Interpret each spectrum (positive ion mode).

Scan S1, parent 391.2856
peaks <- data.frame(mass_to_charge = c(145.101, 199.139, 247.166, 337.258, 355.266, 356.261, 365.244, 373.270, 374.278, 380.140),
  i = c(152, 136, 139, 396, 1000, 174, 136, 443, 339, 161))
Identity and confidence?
The ion is C24H39O4+. RT 294 s.

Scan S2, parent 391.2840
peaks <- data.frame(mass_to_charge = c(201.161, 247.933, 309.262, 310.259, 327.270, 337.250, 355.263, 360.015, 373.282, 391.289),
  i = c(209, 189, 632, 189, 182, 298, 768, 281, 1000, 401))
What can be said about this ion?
The ion is C24H39O4+. Some main peaks are unassigned, so the spectrum may be mixed. RT 298 s.

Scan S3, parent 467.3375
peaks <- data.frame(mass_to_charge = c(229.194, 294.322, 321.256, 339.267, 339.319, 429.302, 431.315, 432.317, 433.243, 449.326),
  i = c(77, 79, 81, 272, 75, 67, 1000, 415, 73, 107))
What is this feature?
Likely formula C27H46O6 ([M+H]+, ion C27H47O6+). RT 299 s.
Annotated peaks: 449.326 C27H45O5+ (H2O lost) | 431.315 C27H43O4+ (2 H2O lost) | 339.267 C24H35O+ (C3H12O5 lost) | 321.256 C24H33+ (C3H14O6 lost) | 229.194 C17H25+

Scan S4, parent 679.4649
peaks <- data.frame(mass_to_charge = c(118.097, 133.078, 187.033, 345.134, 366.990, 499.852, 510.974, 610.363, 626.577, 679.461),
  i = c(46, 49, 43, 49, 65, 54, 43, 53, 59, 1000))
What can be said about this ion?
Best ion formula, uncertain: C33H68NaO12+. Another ion of the same compound would help confirm this. RT 307 s.

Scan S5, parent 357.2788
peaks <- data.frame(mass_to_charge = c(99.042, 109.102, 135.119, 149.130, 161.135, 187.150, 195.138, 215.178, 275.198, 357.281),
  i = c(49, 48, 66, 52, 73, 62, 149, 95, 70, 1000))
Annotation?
Best ion formula, uncertain: C24H37O2+. RT 312 s.

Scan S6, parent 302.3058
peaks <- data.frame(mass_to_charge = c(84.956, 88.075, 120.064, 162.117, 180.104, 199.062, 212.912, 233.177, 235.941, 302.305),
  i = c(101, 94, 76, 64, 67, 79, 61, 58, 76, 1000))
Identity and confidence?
Best ion formula, uncertain: C18H40NO2+. RT 312 s.

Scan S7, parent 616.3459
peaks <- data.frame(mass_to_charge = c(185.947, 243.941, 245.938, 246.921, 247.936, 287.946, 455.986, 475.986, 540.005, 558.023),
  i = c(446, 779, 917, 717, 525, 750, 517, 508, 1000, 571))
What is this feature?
Best ion formula, uncertain: C27H55NO12P+. A better scan would help confirm this. Some main peaks are unassigned, so the spectrum may be mixed. RT 336 s.

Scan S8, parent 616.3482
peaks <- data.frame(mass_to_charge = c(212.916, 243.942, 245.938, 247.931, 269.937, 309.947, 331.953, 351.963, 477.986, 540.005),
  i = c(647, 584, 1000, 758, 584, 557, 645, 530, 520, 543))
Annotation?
Best ion formula, uncertain: C27H55NO12P+. A better scan would help confirm this. Some main peaks are unassigned, so the spectrum may be mixed. RT 336 s.

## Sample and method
Sample origin: Homo sapiens
Instrument: impact
Study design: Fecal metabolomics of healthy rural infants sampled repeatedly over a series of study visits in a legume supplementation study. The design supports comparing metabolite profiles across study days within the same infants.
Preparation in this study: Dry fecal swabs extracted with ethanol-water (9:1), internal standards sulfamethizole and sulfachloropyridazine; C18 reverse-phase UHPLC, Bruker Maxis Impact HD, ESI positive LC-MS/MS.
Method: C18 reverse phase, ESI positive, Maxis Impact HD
Material: feces
Time: day 24
Clinical group: healthy
Extract: ethanol-water (9:1)
Title: Malawi Legume Study
Repository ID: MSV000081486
